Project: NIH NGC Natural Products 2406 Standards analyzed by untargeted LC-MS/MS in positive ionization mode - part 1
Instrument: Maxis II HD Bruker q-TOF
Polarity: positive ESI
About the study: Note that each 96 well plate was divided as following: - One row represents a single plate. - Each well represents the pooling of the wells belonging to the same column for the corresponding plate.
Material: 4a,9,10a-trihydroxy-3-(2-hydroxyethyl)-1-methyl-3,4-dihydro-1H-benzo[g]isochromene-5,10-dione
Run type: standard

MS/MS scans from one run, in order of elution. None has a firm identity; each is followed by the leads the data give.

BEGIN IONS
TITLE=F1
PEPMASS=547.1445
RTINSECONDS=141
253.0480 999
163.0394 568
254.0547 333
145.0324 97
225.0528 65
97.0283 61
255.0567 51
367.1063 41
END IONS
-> Peaks explained: 253.0480 C15H9O4+, 225.0528 C14H9O3+, 163.0394 C9H7O3+, 97.0283 C5H5O2+. Ion formula C26H27O13+; adduct and structure open. Likely class: Anthracenes. Confidence 0.99.
Candidates for C26H28O14 [M+H-H2O]+, with the chance of each: 0.30 lucidin 3-O-beta-primveroside, O=C1c2ccccc2C(=O)c2c1cc(OC1OC(COC3OCC(O)C(O)C3O)C(O)C(O)C1O)c(CO)c2O; 0.70 something else

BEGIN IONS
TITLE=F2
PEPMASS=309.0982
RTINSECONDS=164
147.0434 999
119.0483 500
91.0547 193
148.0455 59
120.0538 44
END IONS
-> Losses from the precursor: C6H10O5 to 147.0434. Fragments: 147.0434 C9H7O2+, 119.0483 C8H7O+. Tentatively O=C(C=Cc1ccc(O)cc1)OC1C(O)OC(CO)C(O)C1O or a related isomer (C15H18O8, [M+H-H2O]+). Likely class: Cinnamic acids and derivatives. Confidence 0.51.

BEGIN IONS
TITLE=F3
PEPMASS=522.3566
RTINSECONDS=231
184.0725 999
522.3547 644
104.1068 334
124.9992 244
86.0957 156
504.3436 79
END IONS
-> Tentative composition C26H53NO7P+. This scan alone may not settle the call. Confidence 0.84.

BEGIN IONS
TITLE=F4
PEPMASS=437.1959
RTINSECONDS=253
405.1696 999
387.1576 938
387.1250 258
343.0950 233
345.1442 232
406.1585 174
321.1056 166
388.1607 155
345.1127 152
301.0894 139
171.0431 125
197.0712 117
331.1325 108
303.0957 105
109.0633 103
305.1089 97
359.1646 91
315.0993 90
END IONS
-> Losses from the precursor: CH4O to 405.1696. Tentative composition C26H29O6+. This scan alone may not settle the call. Confidence 0.76.

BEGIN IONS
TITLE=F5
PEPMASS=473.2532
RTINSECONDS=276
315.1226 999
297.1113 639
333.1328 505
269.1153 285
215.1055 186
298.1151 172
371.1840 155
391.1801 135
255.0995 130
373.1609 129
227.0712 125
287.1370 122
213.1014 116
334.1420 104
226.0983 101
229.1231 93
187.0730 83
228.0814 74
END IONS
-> Fragment formulas: 333.1328 C18H21O6+, 315.1226 C18H19O5+, 297.1113 C18H17O4+. Tentative composition C27H37O7+. Confidence 0.80.

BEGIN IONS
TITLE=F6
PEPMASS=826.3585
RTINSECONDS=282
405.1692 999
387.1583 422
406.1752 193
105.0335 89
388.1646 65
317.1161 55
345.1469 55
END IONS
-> Ion C50H52NO10+, likely [2M+NH4]+ of C25H24O5; structure open. This ion alone may not settle the call. Confidence 0.82.

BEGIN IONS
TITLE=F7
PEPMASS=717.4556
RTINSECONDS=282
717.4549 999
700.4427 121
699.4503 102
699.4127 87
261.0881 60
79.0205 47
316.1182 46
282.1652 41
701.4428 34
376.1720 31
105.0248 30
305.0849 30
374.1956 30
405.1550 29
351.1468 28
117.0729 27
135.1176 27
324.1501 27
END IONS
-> Losses from the precursor: H2O to 699.4503. Tentative composition C36H70KO11+. This ion alone may not settle the call. Confidence 0.64.

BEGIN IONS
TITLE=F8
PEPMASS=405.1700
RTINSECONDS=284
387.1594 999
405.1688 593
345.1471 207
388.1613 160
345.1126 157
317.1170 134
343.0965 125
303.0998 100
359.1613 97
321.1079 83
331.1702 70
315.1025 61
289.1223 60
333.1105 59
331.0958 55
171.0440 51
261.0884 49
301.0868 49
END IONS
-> Losses from the precursor: H2O to 387.1594, C2H4O2 to 345.1471. Fragment formulas: 387.1594 C25H23O4+, 345.1471 C23H21O3+. Tentative composition C25H25O5+. Confidence 0.63.
Candidates for C25H24O5 [M+H]+, with the chance of each: 0.30 Inophyllum D, CC1Oc2c3c(c4c(-c5ccccc5)cc(=O)oc4c2C(O)C1C)OC(C)(C)C=C3; 0.70 something else

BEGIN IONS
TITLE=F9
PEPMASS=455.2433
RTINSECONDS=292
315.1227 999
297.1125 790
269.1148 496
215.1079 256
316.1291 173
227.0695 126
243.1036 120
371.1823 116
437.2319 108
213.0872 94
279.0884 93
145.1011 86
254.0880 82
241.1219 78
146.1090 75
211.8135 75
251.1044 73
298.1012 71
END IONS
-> Losses from the precursor: H2O to 437.2319. Fragments: 315.1227 C18H19O5+, 297.1125 C18H17O4+, 269.1148 C17H17O3+, 215.1079 C14H15O2+. Ion C27H35O6+, likely [M+H]+ of C27H34O6; structure open. Confidence 0.74.

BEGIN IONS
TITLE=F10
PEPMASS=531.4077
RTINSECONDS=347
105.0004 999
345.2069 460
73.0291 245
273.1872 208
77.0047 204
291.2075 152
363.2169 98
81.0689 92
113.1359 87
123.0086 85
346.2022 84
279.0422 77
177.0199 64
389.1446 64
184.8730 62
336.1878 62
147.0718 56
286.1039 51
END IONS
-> Fragment formulas: 345.2069 C18H33O4S+, 105.0004 C3H5O2S+, 73.0291 C3H5O2+. [M+H]+ of C30H58O5S; probably CCCCCCCCCCCCOC(=O)CCSCCC(=O)OCCCCCCC(O)CCCCC or a near isomer. Confidence 0.73.
Candidates for C30H58O5S [M+H]+, with the chance of each: 0.29 Didodecyl 3,3'-sulphinylbispropionate, CCCCCCCCCCCCOC(=O)CC[S+]([O-])CCC(=O)OCCCCCCCCCCCC; 0.13 CCCCCCCCCCCCOC(=O)CCSCCC(=O)OCCCCCCC(O)CCCCC; 0.11 CCCCCCCCCCCCOC(=O)CCSCC(O)C(=O)OCCCCCCCCCCCC; 0.47 something else
